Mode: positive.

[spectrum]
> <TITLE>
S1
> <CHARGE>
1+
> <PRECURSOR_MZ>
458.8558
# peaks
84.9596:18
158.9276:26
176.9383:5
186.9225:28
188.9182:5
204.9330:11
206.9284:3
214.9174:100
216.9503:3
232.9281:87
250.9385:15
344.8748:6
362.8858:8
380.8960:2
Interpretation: Likely inorganic or metal-containing ion. RT 0.9 min. CE 35.

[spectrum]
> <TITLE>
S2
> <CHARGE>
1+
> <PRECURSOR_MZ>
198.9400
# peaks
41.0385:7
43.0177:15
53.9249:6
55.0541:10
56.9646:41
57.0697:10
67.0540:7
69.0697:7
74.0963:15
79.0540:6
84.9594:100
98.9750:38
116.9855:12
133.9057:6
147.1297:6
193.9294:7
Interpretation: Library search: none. Formula: undetermined. RT 0.9 min. CE 35.

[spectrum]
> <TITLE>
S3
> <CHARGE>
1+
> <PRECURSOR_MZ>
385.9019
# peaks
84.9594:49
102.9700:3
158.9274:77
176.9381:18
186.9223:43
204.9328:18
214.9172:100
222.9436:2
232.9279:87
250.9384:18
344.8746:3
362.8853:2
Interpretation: Likely inorganic or metal-containing ion. RT 0.9 min. CE 35.

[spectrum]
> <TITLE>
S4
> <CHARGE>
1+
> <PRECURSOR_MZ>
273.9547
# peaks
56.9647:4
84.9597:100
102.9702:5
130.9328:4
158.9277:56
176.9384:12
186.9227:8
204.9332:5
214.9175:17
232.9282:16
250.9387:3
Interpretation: Likely inorganic or metal-containing ion. RT 0.9 min. CE 35.

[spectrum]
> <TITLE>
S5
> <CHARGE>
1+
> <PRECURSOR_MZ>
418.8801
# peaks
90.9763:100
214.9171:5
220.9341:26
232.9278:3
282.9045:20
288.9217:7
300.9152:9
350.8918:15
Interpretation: Likely inorganic or metal-containing ion. RT 0.9 min. CE 35.

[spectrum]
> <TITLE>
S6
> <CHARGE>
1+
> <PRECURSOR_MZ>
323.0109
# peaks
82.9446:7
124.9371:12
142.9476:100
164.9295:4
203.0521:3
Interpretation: Likely inorganic or metal-containing ion. RT 1.1 min. CE 35.

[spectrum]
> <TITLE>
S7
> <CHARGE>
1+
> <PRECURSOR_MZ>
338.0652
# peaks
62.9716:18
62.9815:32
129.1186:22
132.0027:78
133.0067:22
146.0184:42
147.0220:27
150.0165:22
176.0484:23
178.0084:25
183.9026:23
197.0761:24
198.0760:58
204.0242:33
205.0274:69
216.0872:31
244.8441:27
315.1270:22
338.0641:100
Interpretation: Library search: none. Formula: undetermined. RT 1.2 min. CE 35.

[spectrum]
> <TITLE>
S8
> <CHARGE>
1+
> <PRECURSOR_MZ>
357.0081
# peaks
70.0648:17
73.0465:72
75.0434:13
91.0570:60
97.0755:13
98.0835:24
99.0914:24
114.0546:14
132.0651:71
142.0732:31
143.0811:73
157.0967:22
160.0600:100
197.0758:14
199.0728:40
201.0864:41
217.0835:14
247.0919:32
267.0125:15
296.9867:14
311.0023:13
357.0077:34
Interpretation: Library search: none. Formula: undetermined. Neutral losses: CH2O2 to 311.0023, C2H4O2 to 296.9867. Fragments with one fitting formula: 143.0811 C6H11N2O2+, 132.0651 C5H10NO3+, 114.0546 C5H8NO2+, 99.0914 C5H11N2+, 97.0755 C5H9N2+, 75.0434 C3H7O2+, 70.0648 C4H8N+. RT 1.3 min. CE 35.

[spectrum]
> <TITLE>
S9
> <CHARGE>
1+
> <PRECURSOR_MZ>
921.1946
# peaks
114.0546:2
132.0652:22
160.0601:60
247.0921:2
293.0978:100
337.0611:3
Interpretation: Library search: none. Formula: undetermined. Fragments with one fitting formula: 160.0601 C6H10NO4+, 132.0652 C5H10NO3+. RT 1.3 min. CE 35.

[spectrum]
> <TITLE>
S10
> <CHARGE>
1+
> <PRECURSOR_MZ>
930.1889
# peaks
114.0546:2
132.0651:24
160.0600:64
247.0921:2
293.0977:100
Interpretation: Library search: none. Formula: undetermined. Fragments with one fitting formula: 160.0600 C6H10NO4+, 132.0651 C5H10NO3+. RT 1.3 min. CE 35.

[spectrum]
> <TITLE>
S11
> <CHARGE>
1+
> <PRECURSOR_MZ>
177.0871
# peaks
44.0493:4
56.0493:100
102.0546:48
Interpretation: Likely Ethylenediaminediacetic acid, O=C(O)CNCCNCC(=O)O (C6H12N2O4, [M+H]+). Class: Carboxylic acids and derivatives. RT 1.4 min. CE 35.
Chance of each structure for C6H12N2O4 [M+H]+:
Ethylenediaminediacetic acid, O=C(O)CNCCNCC(=O)O, p=80%
none of these, p=20%
Peaks:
m/z 102.0546 C4H8NO2+ (*CCNCC(=O)O)
m/z 56.0493 C3H6N+ (loss of C3H7NO4)

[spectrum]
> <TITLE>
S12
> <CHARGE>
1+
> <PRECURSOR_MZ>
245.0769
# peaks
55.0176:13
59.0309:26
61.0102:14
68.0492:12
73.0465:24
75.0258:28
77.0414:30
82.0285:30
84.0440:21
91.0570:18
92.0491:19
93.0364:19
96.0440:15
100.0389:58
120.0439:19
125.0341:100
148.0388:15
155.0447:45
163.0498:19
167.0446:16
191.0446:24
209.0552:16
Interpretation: [M+H]+ of C9H12N2O6; probably Pseudouridine, O=c1[nH]cc(C2OC(CO)C(O)C2O)c(=O)[nH]1 or a near isomer. RT 1.5 min. CE 35.
Chance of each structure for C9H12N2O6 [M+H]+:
Pseudouridine, O=c1[nH]cc(C2OC(CO)C(O)C2O)c(=O)[nH]1, p=40%
none of these, p=60%
Peaks:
m/z 209.0552 C9H9N2O4+ (loss of 2 H2O)
m/z 191.0446 C9H7N2O3+ (loss of 3 H2O)
m/z 167.0446 C7H7N2O3+ (loss of C2H6O3)
m/z 163.0498 C8H7N2O2+ (loss of CH6O4)
m/z 155.0447 C6H7N2O3+ (loss of C3H6O3)
m/z 148.0388 C8H6NO2+ (loss of CH7NO4)
m/z 125.0341 C5H5N2O2+ (loss of C4H8O4)
m/z 120.0439 C7H6NO+ (loss of C2H7NO5)
m/z 100.0389 C4H6NO2+ (loss of C5H7NO4)
m/z 96.0440 C5H6NO+ (loss of C4H7NO5)
m/z 92.0491 C6H6N+ (loss of C3H7NO6)
m/z 84.0440 C4H6NO+ (loss of C5H7NO5)
m/z 82.0285 C4H4NO+ (loss of C5H9NO5)
m/z 68.0492 C4H6N+ (loss of C5H7NO6)
m/z 55.0176 C3H3O+ (loss of C6H10N2O5)

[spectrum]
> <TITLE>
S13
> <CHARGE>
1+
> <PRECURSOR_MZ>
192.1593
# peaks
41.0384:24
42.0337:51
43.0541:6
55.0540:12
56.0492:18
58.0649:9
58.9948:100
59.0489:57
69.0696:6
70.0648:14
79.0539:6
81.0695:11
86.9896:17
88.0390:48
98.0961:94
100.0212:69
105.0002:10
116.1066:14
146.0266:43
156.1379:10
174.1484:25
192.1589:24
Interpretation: The ion is C9H22NO3+. RT 1.5 min. CE 35.
Peaks:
m/z 192.1589 C9H22NO3+ (precursor)
m/z 174.1484 C9H20NO2+ (loss of H2O)
m/z 156.1379 C9H18NO+ (loss of 2 H2O)
m/z 116.1066 C6H14NO+ (loss of C3H8O2)
m/z 98.0961 C6H12N+ (loss of C3H10O3)
m/z 88.0390 C3H6NO2+ (loss of C6H16O)
m/z 81.0695 C6H9+ (loss of C3H13NO3)
m/z 79.0539 C6H7+ (loss of C3H15NO3)
m/z 70.0648 C4H8N+ (loss of C5H14O3)
m/z 69.0696 C5H9+ (loss of C4H13NO3)
m/z 59.0489 C3H7O+ (loss of C6H15NO2)
m/z 58.0649 C3H8N+ (loss of C6H14O3)
m/z 56.0492 C3H6N+ (loss of C6H16O3)
m/z 55.0540 C4H7+ (loss of C5H15NO3)
m/z 43.0541 C3H7+ (loss of C6H15NO3)
m/z 42.0337 C2H4N+ (loss of C7H18O3)
m/z 41.0384 C3H5+ (loss of C6H17NO3)

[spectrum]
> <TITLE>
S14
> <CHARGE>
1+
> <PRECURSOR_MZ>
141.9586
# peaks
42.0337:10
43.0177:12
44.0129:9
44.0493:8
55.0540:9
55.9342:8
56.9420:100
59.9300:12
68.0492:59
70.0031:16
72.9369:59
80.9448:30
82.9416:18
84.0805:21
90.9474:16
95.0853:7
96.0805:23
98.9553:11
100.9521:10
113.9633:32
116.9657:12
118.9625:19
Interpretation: Likely inorganic or metal-containing ion. RT 1.5 min. CE 35.

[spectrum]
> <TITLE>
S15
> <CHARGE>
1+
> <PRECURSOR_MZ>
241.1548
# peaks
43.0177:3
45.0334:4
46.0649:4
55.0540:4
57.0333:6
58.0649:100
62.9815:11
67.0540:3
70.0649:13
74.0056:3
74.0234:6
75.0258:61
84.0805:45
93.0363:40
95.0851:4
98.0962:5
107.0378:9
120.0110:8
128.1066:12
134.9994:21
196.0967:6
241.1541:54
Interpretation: Tentative composition C12H21N2O3+. The call may need more than this one scan. RT 1.6 min. CE 35.
Peaks:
m/z 241.1541 C12H21N2O3+ (precursor)
m/z 196.0967 C10H14NO3+ (loss of C2H7N)
m/z 128.1066 C7H14NO+ (loss of C5H7NO2)
m/z 98.0962 C6H12N+ (loss of C6H9NO3)
m/z 84.0805 C5H10N+ (loss of C7H11NO3)
m/z 74.0234 C2H4NO2+ (loss of C10H17NO)
m/z 70.0649 C4H8N+ (loss of C8H13NO3)
m/z 58.0649 C3H8N+ (loss of C9H13NO3)
m/z 57.0333 C3H5O+ (loss of C9H16N2O2)
m/z 55.0540 C4H7+ (loss of C8H14N2O3)
m/z 45.0334 C2H5O+ (loss of C10H16N2O2)

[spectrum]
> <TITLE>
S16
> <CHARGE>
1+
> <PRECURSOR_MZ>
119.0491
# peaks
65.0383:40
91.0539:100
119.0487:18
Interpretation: C8H7O+; most likely C8H6O as [M+H]+. No structure assigned. RT 1.7 min. CE 35.
Chance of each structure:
Benzofuran, c1ccc2occc2c1 as [M+H]+, p=12%
Phenylacetic acid, O=C(O)Cc1ccccc1 as [M+H-H2O]+, p=5%
Isobenzofuran, c1ccc2cocc2c1 as [M+H]+, p=5%
2-[(E)-but-1-en-3-ynyl]furan, C#CC=Cc1ccco1 as [M+H]+, p=4%
none of these, p=74%
Peaks:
m/z 119.0487 C8H7O+ (precursor)
m/z 91.0539 C7H7+ (loss of CO)
m/z 65.0383 C5H5+ (loss of C3H2O)

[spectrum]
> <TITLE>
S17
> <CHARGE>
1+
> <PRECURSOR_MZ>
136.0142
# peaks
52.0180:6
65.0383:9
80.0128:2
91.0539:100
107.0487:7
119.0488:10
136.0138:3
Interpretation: Tentative composition C5H2N3O2+. Another ion of the same compound would help confirm this. Much of the strong signal is not assigned to this ion. The spectrum may be mixed. RT 1.7 min. CE 35.

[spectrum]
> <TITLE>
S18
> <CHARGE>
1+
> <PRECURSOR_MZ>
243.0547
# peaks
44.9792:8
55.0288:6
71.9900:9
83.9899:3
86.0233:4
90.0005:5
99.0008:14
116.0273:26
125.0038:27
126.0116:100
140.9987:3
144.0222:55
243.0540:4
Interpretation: Tentatively CON=C(C(=O)NCC=O)c1csc(N)n1 (C8H10N4O3S, [M+H]+). Class: Azoles. RT 1.7 min. CE 35.
Chance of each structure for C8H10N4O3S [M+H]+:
CON=C(C(=O)NCC=O)c1csc(N)n1, p=53%
none of these, p=47%
Peaks:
m/z 243.0540 C8H11N4O3S+ (precursor)
m/z 144.0222 C4H6N3OS+ (loss of C4H5NO2)
m/z 126.0116 C4H4N3S+ (loss of C4H7NO3)
m/z 125.0038 C4H3N3S+•
m/z 116.0273 C3H6N3S+ (loss of C5H5NO3)
m/z 99.0008 C3H3N2S+ (loss of C5H8N2O3)
m/z 90.0005 C2H4NOS+ (loss of C6H7N3O2)
m/z 86.0233 C3H4NO2+ (loss of C5H7N3OS)
m/z 71.9900 C2H2NS+ (loss of C6H9N3O3)
m/z 55.0288 C2H3N2+ (loss of C6H8N2O3S)
m/z 44.9792 CHS+ (loss of C7H10N4O3)

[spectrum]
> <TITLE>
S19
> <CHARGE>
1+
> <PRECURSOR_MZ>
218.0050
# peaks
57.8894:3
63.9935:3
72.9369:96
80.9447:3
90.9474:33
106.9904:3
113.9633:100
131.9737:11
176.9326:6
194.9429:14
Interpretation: Likely inorganic or metal-containing ion. RT 1.8 min. CE 35.

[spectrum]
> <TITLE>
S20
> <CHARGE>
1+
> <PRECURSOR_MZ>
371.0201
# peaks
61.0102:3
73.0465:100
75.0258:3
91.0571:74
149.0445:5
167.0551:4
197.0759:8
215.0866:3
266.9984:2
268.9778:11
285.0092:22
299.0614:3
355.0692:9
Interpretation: Likely siloxane background ion. The spectrum may be mixed. RT 2.2 min. CE 35.

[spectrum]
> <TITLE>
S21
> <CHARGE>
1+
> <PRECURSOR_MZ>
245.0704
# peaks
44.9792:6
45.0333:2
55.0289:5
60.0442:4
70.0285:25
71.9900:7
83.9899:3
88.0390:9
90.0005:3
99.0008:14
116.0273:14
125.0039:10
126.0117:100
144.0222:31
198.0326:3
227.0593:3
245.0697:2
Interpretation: [M+H]+ of C8H12N4O3S; a weak lead is CON=C(C(=O)NCCO)c1csc(N)n1 or something close to it. RT 2.4 min. CE 35.
Chance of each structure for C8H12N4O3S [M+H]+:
CON=C(C(=O)NCCO)c1csc(N)n1, p=37%
none of these, p=63%
Peaks:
m/z 245.0697 C8H13N4O3S+ (precursor)
m/z 144.0222 C4H6N3OS+ (loss of C4H7NO2)
m/z 126.0117 C4H4N3S+ (loss of C4H9NO3)
m/z 116.0273 C3H6N3S+ (loss of C5H7NO3)
m/z 99.0008 C3H3N2S+ (loss of C5H10N2O3)
m/z 88.0390 C3H6NO2+ (loss of C5H7N3OS)
m/z 71.9900 C2H2NS+ (loss of C6H11N3O3)
m/z 70.0285 C3H4NO+ (loss of C5H9N3O2S)
m/z 60.0442 C2H6NO+ (loss of C6H7N3O2S)
m/z 55.0289 C2H3N2+ (loss of C6H10N2O3S)
m/z 44.9792 CHS+

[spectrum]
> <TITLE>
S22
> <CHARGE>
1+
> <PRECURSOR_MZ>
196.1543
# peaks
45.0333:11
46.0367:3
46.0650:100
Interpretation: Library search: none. Formula: undetermined. Fragments with one fitting formula: 46.0650 C2H8N+. RT 3.5 min. CE 35.

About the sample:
Organism or sample type: Homo sapiens
Instrument: Thermo Orbitrap Fusion Lumos Tribrid
This injection: method: reversed-phase positive; time: day 28 after CAR T infusion; clinical group: leukemia, short-term responder to CD19 CAR T therapy; treatment: CD19 CAR T cell therapy; material: bone marrow serum; sample source: Bone marrow serum
Title: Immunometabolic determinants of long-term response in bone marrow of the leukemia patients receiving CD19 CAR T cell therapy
